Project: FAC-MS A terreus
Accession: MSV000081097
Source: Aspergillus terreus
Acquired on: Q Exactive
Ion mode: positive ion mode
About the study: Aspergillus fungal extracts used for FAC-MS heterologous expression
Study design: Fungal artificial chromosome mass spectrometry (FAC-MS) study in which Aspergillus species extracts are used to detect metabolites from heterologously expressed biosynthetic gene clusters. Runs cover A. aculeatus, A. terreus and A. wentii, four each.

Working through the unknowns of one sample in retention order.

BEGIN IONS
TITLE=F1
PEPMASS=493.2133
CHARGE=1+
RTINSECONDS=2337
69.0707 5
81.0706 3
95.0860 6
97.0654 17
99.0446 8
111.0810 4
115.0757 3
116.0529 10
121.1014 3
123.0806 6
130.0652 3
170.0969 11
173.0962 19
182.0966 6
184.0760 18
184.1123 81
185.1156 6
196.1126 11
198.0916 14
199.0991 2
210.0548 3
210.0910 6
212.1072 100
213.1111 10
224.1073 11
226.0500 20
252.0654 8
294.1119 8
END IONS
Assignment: By mass alone: 170.0969 C12H12N+, 123.0806 C8H11O+, 99.0446 C5H7O2+, 97.0654 C6H9O+, 95.0860 C7H11+. No confident formula. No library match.

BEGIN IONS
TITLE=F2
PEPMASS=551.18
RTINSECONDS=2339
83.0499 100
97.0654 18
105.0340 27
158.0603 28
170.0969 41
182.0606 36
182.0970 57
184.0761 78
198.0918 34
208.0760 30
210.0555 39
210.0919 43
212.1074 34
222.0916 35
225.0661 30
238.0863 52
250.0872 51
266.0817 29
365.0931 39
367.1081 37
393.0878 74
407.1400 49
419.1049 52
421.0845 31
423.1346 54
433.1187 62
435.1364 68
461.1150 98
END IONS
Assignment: By mass alone: 170.0969 C12H12N+, 97.0654 C6H9O+. No confident formula. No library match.

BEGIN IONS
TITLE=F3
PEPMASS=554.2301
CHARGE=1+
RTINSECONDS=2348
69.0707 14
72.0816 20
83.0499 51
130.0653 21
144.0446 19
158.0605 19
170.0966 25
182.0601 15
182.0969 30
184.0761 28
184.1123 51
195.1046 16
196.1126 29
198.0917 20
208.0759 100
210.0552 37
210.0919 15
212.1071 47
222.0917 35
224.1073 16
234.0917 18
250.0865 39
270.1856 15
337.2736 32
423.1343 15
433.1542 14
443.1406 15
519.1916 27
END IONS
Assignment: By mass alone: 170.0966 C12H12N+, 130.0653 C9H8N+. Possible markers: 130.0653 (indole methylene). No confident formula. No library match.

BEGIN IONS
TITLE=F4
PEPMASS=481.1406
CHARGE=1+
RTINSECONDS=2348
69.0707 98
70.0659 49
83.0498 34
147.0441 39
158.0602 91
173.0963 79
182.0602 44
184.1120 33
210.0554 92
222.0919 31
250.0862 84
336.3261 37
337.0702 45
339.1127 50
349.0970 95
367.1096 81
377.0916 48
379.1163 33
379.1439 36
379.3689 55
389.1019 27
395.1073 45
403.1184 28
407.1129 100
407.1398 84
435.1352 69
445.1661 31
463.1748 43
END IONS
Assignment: No confident formula. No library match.

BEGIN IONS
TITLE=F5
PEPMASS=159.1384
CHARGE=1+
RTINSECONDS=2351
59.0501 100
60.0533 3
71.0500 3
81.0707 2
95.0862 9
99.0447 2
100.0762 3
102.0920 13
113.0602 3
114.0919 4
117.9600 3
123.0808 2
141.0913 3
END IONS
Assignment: By mass alone: 102.0920 C5H12NO+. No confident formula. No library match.

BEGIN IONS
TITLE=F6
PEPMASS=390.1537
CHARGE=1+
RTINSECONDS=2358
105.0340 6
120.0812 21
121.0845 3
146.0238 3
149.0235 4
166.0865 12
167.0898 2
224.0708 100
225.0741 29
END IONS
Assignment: By mass alone: 166.0865 C9H12NO2+, 120.0812 C8H10N+. Possible markers: 120.0812 (phenylalanine immonium). No confident formula. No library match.

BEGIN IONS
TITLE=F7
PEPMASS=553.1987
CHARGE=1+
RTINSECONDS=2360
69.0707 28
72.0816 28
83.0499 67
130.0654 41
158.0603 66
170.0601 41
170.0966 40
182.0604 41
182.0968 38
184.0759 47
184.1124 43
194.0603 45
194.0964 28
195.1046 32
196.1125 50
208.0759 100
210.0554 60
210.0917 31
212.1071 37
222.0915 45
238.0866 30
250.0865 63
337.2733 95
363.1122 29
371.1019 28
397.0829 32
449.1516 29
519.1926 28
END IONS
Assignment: By mass alone: 170.0966 C12H12N+, 130.0654 C9H8N+. Possible markers: 130.0654 (indole methylene). No confident formula. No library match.

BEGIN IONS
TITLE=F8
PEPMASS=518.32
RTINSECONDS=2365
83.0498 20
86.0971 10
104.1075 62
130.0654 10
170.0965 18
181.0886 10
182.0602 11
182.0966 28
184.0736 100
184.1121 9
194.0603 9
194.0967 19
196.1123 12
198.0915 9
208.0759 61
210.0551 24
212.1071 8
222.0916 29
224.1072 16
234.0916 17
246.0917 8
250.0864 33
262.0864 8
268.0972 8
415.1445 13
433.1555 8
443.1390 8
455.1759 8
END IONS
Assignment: By mass alone: 170.0965 C12H12N+, 130.0654 C9H8N+, 104.1075 C5H14NO+. Possible markers: 104.1075 (choline). No confident formula. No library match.
